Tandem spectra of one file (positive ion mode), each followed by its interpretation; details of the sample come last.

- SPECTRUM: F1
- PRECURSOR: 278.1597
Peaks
138.094 <69> / 145.073 <181> / 149.009 <72> [C4H5O6+] / 156.102 <92> [C8H14NO2+] / 168.069 <74> / 170.063 <65> / 189.106 <80> / 196.136 <124> /
214.143 <446> [C11H20NO3+ loss of CH2O2 + H2O] / 215.114 <74> / 215.147 <95> / 242.139 <221> [C12H20NO4+ loss of 2 H2O] / 260.150 <999> [C12H22NO5+ loss of H2O] / 278.158 <196> [C12H24NO6+ (precursor)]
$$$$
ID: Likely formula C12H23NO6 ([M+H]+, ion C12H24NO6+). This scan alone may not settle the call. (p = 0.92). Observed at 0.5 min.

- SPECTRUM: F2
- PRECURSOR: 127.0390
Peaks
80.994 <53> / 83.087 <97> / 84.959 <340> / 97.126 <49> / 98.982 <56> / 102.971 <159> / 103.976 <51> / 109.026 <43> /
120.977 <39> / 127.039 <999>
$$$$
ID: Reads as inorganic or metal-containing ion. (p = 0.80). Observed at 0.6 min.

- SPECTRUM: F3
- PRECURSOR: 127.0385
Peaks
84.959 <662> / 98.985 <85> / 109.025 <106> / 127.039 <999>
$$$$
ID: Ion formula probably C6H7O3+. Observed at 0.6 min.

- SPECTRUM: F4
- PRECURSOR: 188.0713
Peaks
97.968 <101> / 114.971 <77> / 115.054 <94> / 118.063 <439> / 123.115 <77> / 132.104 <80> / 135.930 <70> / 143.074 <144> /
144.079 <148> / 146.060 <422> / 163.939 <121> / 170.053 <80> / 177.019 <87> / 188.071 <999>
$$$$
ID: The ion is C11H10NO2+. Observed at 0.9 min.

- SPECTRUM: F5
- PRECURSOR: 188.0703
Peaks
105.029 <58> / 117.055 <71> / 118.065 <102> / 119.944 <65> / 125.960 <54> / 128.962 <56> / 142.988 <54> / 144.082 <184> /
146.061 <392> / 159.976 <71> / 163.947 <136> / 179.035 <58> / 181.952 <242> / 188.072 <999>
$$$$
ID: The ion is C11H10NO2+. Observed at 0.9 min.

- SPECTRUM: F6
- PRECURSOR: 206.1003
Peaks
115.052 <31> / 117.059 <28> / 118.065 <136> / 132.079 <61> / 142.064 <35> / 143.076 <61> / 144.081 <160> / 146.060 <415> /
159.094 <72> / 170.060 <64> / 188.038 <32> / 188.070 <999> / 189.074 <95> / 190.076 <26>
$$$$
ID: Low-mass fragments fit 144.081 C10H10N+, 118.065 C8H8N+. No formula scored well. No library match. Observed at 1.0 min.

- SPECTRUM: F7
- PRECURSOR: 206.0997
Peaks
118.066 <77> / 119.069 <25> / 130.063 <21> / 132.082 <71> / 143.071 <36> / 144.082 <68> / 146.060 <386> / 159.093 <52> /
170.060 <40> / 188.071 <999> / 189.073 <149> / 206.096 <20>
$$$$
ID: Low-mass fragments fit 144.082 C10H10N+, 132.082 C9H10N+, 118.066 C8H8N+. No formula scored well. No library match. Observed at 1.0 min.

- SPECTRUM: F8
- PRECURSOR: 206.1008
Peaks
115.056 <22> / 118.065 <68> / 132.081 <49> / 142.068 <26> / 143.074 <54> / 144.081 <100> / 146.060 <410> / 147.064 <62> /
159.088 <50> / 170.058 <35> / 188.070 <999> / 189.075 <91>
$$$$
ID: Low-mass fragments fit 144.081 C10H10N+, 118.065 C8H8N+. No formula scored well. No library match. Observed at 1.0 min.

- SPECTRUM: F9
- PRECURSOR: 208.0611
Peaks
125.983 <49> [C4NO4+ loss of C6H10] / 130.979 <35> / 132.087 <40> / 134.059 <40> [C8H8NO+ loss of C2H2O3] / 144.046 <40> / 162.010 <60> / 162.056 <999> [C9H8NO2+ loss of CH2O2] / 163.029 <40> /
163.057 <209> / 170.968 <43> / 180.020 <43> / 183.836 <43> / 190.053 <211> / 208.062 <197> [C10H10NO4+ (precursor)]
$$$$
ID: Likely formula C10H9NO4 ([M+H]+, ion C10H10NO4+). This scan alone may not settle the call. (p = 0.88). Observed at 1.5 min.

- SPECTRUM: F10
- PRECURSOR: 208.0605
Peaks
105.034 <27> / 110.941 <22> / 116.048 <42> / 125.976 <31> / 134.060 <55> [C8H8NO+ loss of C2H2O3] / 162.055 <999> [C9H8NO2+ loss of CH2O2] / 163.058 <145> / 184.962 <24> /
190.050 <306> [C10H8NO3+ loss of H2O] / 191.054 <37> / 199.089 <20> / 208.061 <298> [C10H10NO4+ (precursor)]
$$$$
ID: Likely formula C10H9NO4 ([M+H]+, ion C10H10NO4+). This scan alone may not settle the call. (p = 0.88). Observed at 1.5 min.

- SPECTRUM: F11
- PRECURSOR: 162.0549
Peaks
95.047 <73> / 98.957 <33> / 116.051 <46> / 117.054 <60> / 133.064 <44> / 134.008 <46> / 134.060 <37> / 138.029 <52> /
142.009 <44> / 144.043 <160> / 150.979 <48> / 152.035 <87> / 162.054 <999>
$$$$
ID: Likely formula C9H7NO2 ([M+H]+, ion C9H8NO2+). Observed at 1.6 min.

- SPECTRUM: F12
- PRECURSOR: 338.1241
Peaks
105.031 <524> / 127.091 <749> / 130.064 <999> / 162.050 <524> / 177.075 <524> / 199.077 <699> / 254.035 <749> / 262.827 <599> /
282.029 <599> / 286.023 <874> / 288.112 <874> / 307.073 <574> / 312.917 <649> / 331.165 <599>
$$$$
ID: The ion is C16H20NO7+. This scan alone may not settle the call. Observed at 1.6 min.

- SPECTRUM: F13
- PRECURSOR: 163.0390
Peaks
89.039 <20> [C7H5+ loss of C2H2O3] / 117.033 <81> [C8H5O+ loss of CH2O2] / 123.075 <27> / 127.040 <36> / 135.044 <295> [C8H7O2+ loss of CO] / 136.957 <30> / 139.983 <53> / 140.054 <25> /
143.042 <29> / 163.039 <999> [C9H7O3+ (precursor)]
$$$$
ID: Likely formula C9H6O3 ([M+H]+, ion C9H7O3+). (p = 0.89). Observed at 1.9 min.
Chance of each structure for C9H6O3 [M+H]+: 5-hydroxycyclopenta[c]pyran-1-carbaldehyde, O=Cc1occc2c(O)ccc1-2 0.07; 7-hydroxy-1-benzofuran-3-carbaldehyde, O=Cc1coc2c(O)cccc12 0.03; none of these 0.90

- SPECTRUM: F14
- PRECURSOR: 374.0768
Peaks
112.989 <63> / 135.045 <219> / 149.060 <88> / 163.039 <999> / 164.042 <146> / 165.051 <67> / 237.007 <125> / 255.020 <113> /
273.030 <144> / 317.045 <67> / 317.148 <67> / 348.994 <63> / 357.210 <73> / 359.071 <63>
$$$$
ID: Formula candidates: C20H12N3O5+ (73% of fragment height). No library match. Observed at 1.9 min.

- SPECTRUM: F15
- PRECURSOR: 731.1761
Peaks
163.041 <106> / 181.053 <49> / 197.048 <43> / 249.027 <43> / 261.950 <40> / 267.118 <48> [C21H15+] / 333.062 <46> [C16H13O8+] / 359.023 <45> /
377.083 <999> / 378.083 <249> / 379.093 <106> [C23H16NaO4+] / 437.938 <52> / 579.087 <46> / 619.688 <54>
$$$$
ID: Ion formula probably C32H36NaO18+. This scan alone may not settle the call. (p = 0.76). Observed at 2.0 min.

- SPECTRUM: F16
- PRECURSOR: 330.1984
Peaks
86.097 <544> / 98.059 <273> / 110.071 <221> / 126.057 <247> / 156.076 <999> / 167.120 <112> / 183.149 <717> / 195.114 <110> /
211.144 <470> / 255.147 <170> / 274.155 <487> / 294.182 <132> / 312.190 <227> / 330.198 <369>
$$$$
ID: Low-mass fragments fit 86.097 C5H12N+. Often a marker: 86.097 (leucine or isoleucine immonium); isomers are possible. No formula scored well. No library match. Observed at 2.0 min.

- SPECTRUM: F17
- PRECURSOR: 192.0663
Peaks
132.041 <89> / 133.022 <80> / 133.101 <70> / 146.060 <999> [C9H8NO+ loss of CH2O2] / 147.065 <211> / 147.093 <77> / 152.071 <45> / 165.022 <85> /
167.982 <162> / 174.024 <45> / 174.055 <452> [C10H8NO2+ loss of H2O] / 175.057 <45> / 183.036 <50> / 192.068 <236>
$$$$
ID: Tentatively (2-oxo-2,3-dihydro-1H-indol-3-yl)acetic acid, O=C(O)CC1C(O)=Nc2ccccc21 (C10H9NO3, [M+H]+). This scan alone may not settle the call. (p = 0.56). Observed at 2.1 min.
Chance of each structure for C10H9NO3 [M+H]+: (2-oxo-2,3-dihydro-1H-indol-3-yl)acetic acid, O=C(O)CC1C(O)=Nc2ccccc21 0.56; 5-hydroxyindole-3-acetic acid, O=C(O)Cc1c[nH]c2ccc(O)cc12 0.04; none of these 0.40

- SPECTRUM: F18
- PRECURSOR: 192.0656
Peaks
128.050 <83> [C9H6N+ loss of CH2O2 + H2O] / 133.026 <22> / 141.089 <22> / 146.060 <999> [C9H8NO+ loss of CH2O2] / 147.064 <83> / 160.073 <22> / 167.975 <24> / 170.036 <23> /
174.054 <275> [C10H8NO2+ loss of H2O] / 175.052 <38> / 175.092 <26> / 192.066 <106> [C10H10NO3+ (precursor)]
$$$$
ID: Tentatively (2-oxo-2,3-dihydro-1H-indol-3-yl)acetic acid, O=C(O)CC1C(O)=Nc2ccccc21 (C10H9NO3, [M+H]+). This scan alone may not settle the call. (p = 0.57). Observed at 2.2 min.
Chance of each structure for C10H9NO3 [M+H]+: (2-oxo-2,3-dihydro-1H-indol-3-yl)acetic acid, O=C(O)CC1C(O)=Nc2ccccc21 0.57; 5-hydroxyindole-3-acetic acid, O=C(O)Cc1c[nH]c2ccc(O)cc12 0.04; none of these 0.39

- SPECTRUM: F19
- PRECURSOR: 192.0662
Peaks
128.047 <24> / 132.046 <29> / 133.053 <21> / 146.060 <999> [C9H8NO+ loss of CH2O2] / 147.065 <75> / 174.055 <373> [C10H8NO2+ loss of H2O] / 175.061 <64> / 192.064 <183> [C10H10NO3+ (precursor)]
$$$$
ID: [M+H]+ of C10H9NO3, probably (2-oxo-2,3-dihydro-1H-indol-3-yl)acetic acid, O=C(O)CC1C(O)=Nc2ccccc21. Class: Indoles and derivatives. (p = 0.78). Observed at 2.2 min.
Chance of each structure for C10H9NO3 [M+H]+: (2-oxo-2,3-dihydro-1H-indol-3-yl)acetic acid, O=C(O)CC1C(O)=Nc2ccccc21 0.78; 4-hydroxy-1,2-dihydroquinoline-2-carboxylic acid, O=C(O)C1C=C(O)c2ccccc2N1 0.03; none of these 0.19

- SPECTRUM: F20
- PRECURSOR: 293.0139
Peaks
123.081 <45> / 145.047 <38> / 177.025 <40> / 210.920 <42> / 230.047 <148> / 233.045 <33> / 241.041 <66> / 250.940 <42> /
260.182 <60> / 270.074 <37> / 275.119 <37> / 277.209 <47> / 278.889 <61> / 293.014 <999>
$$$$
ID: Ion formula probably C9H10N4NaO2S2+. This scan alone may not settle the call. Observed at 2.2 min.

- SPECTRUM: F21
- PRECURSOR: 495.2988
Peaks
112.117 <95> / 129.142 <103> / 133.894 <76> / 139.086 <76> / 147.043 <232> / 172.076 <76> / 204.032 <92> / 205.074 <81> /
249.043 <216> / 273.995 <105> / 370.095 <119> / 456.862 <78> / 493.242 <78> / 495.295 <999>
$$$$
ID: Ion formula probably C28H39N4O4+. This scan alone may not settle the call. Observed at 2.3 min.

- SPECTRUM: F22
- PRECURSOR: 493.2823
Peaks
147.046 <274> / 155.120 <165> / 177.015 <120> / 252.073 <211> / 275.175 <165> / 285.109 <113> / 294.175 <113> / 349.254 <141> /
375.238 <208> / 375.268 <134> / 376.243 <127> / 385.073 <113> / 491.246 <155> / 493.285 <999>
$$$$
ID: Ion formula probably C28H37N4O4+. This scan alone may not settle the call. Observed at 2.3 min.

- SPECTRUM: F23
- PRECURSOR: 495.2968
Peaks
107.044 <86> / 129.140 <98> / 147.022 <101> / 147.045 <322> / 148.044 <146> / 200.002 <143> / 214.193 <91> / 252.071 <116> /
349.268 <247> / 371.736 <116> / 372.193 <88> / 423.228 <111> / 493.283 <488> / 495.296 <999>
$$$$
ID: The ion is C28H39N4O4+. This scan alone may not settle the call. Observed at 2.3 min.

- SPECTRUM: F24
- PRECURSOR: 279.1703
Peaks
81.068 <99> / 86.096 <999> [C5H12N+] / 146.035 <89> / 174.985 <75> / 178.013 <82> / 197.157 <89> / 220.075 <72> / 231.927 <72> /
233.935 <78> / 239.983 <92> / 263.240 <119> / 271.106 <89> / 275.025 <78> / 279.172 <256> [C15H23N2O3+ (precursor)]
$$$$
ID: Likely formula C15H22N2O3 ([M+H]+, ion C15H23N2O3+). (p = 0.84). Observed at 2.4 min.
Chance of each structure for C15H22N2O3 [M+H]+: tolycaine, CCN(CC)CC(=O)Nc1c(C)cccc1C(=O)OC 0.46; none of these 0.54

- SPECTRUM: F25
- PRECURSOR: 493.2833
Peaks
85.026 <23> / 119.050 <25> [C8H7O+] / 155.117 <65> [C8H15N2O+] / 183.181 <58> / 229.200 <50> / 251.067 <93> / 265.087 <183> [C17H13O3+] / 371.242 <24> [C21H31N4O2+] /
393.949 <24> / 419.191 <44> / 421.230 <24> / 464.257 <64> [C27H34N3O4+ loss of CH3N] / 478.442 <25> / 493.281 <999> [C28H37N4O4+ (precursor)]
$$$$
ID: [M+H]+ of C28H36N4O4; a weak lead is O=C1C2c3cc(ccc3OC2c2ccc(O)cc2)C2CC(O)=NCCCN1CCCCNCCCN2 or something close to it. This scan alone may not settle the call. (p = 0.50). Observed at 2.4 min.
Chance of each structure for C28H36N4O4 [M+H]+: O=C1C2c3cc(ccc3OC2c2ccc(O)cc2)C2CC(O)=NCCCN1CCCCNCCCN2 0.34; O=C1CC2NCCCNCCCCN(CCCN1)C(=O)C1c3c(cccc32)OC1c1ccc(O)cc1 0.10; O=C1CC2NCCCNCCCCN(CCCN1)C(=O)C=Cc1ccc(O)c(c1)Oc1ccc2cc1 0.05; none of these 0.51

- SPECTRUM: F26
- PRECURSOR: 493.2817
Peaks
119.048 <16> [C8H7O+] / 120.053 <20> / 129.138 <31> [C7H17N2+] / 155.118 <59> [C8H15N2O+] / 212.175 <24> [C11H22N3O+] / 229.203 <33> [C11H25N4O+] / 237.089 <16> / 240.174 <16> [C17H22N+] /
251.070 <50> [C16H11O3+] / 252.076 <16> / 265.085 <132> / 464.256 <35> [C27H34N3O4+ loss of CH3N] / 476.256 <23> [C28H34N3O4+ loss of NH3] / 493.281 <999> [C28H37N4O4+ (precursor)]
$$$$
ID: [M+H]+ of C28H36N4O4; a weak lead is O=C1CC2NCCCNCCCCN(CCCN1)C(=O)C1c3c(cccc32)OC1c1ccc(O)cc1 or something close to it. (p = 0.51). Observed at 2.5 min.
Chance of each structure for C28H36N4O4 [M+H]+: O=C1C2c3cc(ccc3OC2c2ccc(O)cc2)C2CC(O)=NCCCN1CCCCNCCCN2 0.27; O=C1CC2NCCCNCCCCN(CCCN1)C(=O)C=Cc1ccc(O)c(c1)Oc1ccc2cc1 0.15; O=C1CC2NCCCNCCCCN(CCCN1)C(=O)C1c3c(cccc32)OC1c1ccc(O)cc1 0.14; none of these 0.44

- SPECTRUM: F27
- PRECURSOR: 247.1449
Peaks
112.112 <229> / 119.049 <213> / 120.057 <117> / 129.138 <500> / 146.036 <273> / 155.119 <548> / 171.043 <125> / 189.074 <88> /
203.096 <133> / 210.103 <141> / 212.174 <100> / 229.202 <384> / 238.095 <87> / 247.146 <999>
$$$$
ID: Ion formula probably C14H19N2O2+. This scan alone may not settle the call. Observed at 2.5 min.

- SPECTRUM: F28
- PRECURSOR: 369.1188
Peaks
120.082 <53> / 145.026 <217> / 170.970 <53> / 177.055 <999> [C10H9O3+] / 178.055 <113> / 180.994 <57> / 190.073 <50> / 190.163 <58> /
237.014 <55> / 297.990 <64> / 352.103 <51> / 365.053 <50> / 366.847 <64> / 367.172 <60>
$$$$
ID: [M+H]+ of C17H20O9; a weak lead is 3-O-Feruloylquinic acid, COc1cc(C=CC(=O)OC2CC(O)(C(=O)O)CC(O)C2O)ccc1O or something close to it. (p = 0.56). Observed at 2.5 min.
Chance of each structure for C17H20O9 [M+H]+: 3-O-Feruloylquinic acid, COc1cc(C=CC(=O)OC2CC(O)(C(=O)O)CC(O)C2O)ccc1O 0.36; 4-Feruloylquinic acid, COc1cc(C=CC(=O)OC2C(O)CC(O)(C(=O)O)CC2O)ccc1O 0.03; none of these 0.61

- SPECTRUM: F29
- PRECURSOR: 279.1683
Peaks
87.100 <95> / 94.043 <88> / 120.081 <999> [C8H10N+] / 121.078 <82> / 155.112 <135> / 163.038 <79> / 166.086 <95> [C9H12NO2+] / 181.159 <82> [C12H21O+ loss of C3H2N2O2] /
193.900 <98> / 205.096 <88> [C11H13N2O2+ loss of C4H10O] / 232.988 <98> / 233.171 <91> / 237.968 <95> / 279.171 <495> [C15H23N2O3+ (precursor)]
$$$$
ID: Likely formula C15H22N2O3 ([M+H]+, ion C15H23N2O3+). Class: Carboxylic acids and derivatives. This scan alone may not settle the call. (p = 0.85). Observed at 2.5 min.

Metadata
Organism or sample type: Homo sapiens
Acquired on: impact
Study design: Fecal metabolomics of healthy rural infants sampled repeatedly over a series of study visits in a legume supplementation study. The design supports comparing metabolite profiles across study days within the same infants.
Clinical group: healthy
Method: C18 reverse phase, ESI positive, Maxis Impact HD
Extract: ethanol-water (9:1)
Time: day 24
Material: feces
Dataset: Malawi Legume Study
Tags: Stool, metabolomics
